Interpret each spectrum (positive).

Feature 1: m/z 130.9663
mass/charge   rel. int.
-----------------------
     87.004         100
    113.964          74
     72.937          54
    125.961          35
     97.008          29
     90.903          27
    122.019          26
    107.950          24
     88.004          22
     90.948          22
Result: Probably not a sample metabolite as such: iron adduct ion, FeC2H5NO2+. It comes off at 716 s.

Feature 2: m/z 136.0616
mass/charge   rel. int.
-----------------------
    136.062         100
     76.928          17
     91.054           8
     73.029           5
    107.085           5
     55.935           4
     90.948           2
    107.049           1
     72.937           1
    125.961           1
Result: Ion formula probably C5H6N5+. The call may need more than this one scan. It comes off at 716 s.

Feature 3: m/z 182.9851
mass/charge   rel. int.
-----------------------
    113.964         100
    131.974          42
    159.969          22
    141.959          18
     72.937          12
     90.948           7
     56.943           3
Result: Likely inorganic or metal-containing ion. It comes off at 716 s.

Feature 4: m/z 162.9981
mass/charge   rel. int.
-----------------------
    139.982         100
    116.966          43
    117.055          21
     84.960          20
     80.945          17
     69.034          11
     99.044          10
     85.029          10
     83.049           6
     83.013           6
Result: Likely inorganic or metal-containing ion. A better scan would help confirm this. It comes off at 719 s.

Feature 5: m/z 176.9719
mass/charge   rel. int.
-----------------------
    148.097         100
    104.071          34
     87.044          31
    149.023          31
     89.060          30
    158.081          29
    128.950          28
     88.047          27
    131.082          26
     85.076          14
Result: Likely inorganic or metal-containing ion. A better scan would help confirm this. It comes off at 720 s.

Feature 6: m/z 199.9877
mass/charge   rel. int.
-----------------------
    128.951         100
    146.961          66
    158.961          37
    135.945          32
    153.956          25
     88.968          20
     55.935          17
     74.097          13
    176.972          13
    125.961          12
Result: Likely inorganic or metal-containing ion. It comes off at 714 s.

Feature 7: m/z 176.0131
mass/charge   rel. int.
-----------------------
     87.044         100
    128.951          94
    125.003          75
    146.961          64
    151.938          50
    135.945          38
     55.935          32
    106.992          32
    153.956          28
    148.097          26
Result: Likely inorganic or metal-containing ion. It comes off at 716 s.

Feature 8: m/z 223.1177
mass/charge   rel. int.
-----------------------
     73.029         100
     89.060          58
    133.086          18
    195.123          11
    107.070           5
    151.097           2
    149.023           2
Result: [M+H]+ of C9H18O6; a weak lead is 2-[2-[2-(2-hydroxyethoxy)ethoxy]ethoxy]ethyl formate, O=COCCOCCOCCOCCO or something close to it. Likely class: Carboxylic acids and derivatives. It comes off at 720 s.
Chance of each structure for C9H18O6 [M+H]+: 2-[2-[2-(2-hydroxyethoxy)ethoxy]ethoxy]ethyl formate, O=COCCOCCOCCOCCO, p=0.45; not listed, p=0.55
Annotated peaks: 195.123 = C8H19O5+ (CO lost); 107.070 = C4H11O3+ (C5H8O3 lost); 89.060 = C4H9O2+ (C5H10O4 lost); 73.029 = C3H5O2+ (C6H14O4 lost)

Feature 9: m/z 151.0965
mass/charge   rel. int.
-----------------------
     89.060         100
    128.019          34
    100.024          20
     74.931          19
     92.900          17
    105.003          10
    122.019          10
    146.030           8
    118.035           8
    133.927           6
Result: [M+H]+ of C6H14O4; a weak lead is Triethylene glycol, OCCOCCOCCO or something close to it. It comes off at 715 s.

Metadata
Acquired on: Q Exactive
Run type: blank
Method: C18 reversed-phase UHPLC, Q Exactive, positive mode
Title: EMP 500 Metabolomics
MassIVE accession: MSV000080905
